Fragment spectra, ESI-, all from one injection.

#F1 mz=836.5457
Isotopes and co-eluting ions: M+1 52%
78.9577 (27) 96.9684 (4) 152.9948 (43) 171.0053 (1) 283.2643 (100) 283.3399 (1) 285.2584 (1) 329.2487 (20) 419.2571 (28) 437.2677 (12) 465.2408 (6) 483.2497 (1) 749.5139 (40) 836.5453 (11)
Best ion formula, uncertain: C44H80NNaO10P-. This ion alone may not settle the call. Retention time: 4.5 min. CE 30.
Peak formulas, by exact mass: 836.5453: C44H80NNaO10P- (precursor) | 749.5139: C43H74O8P- (loss of CH6NNaO2) | 465.2408: C25H38O6P- | 329.2487: C22H33O2- | 283.2643: C18H35O2-

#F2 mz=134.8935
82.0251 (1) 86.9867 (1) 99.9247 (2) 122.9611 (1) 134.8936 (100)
Likely inorganic or metal-containing ion. Retention time: 4.5 min. CE 30.

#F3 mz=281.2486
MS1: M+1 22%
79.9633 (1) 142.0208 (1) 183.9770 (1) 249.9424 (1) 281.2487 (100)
The ion is C18H33O2-. Possibly formed in the source. Retention time: 4.5 min. CE 30.

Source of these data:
Source: Homo sapiens
Instrument: Thermo Q Exactive HF hybrid Orbitrap
Preparation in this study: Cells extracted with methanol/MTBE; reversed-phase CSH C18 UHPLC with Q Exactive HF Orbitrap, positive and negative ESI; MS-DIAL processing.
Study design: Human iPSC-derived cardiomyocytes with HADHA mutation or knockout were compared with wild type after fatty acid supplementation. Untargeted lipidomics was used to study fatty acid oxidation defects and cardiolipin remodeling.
Treatment: fatty acid supplementation
Method: reversed phase C18, negative mode
Genotype: HADHA mutant
Time: 6 days
Material: iPSC-derived cardiomyocytes
Mass range: lowmz
Project: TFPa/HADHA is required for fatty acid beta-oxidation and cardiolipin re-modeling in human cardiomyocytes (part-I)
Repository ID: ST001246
